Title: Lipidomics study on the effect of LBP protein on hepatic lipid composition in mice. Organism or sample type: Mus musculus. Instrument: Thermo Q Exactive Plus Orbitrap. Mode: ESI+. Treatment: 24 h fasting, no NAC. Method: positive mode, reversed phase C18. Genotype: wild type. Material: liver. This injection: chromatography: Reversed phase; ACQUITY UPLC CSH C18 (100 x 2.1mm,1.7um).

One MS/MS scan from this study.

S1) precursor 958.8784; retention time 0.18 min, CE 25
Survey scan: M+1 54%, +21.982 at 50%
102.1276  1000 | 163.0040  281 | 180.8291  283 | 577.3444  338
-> Best ion formula, uncertain: C61H116NO6+. (p = 0.88)
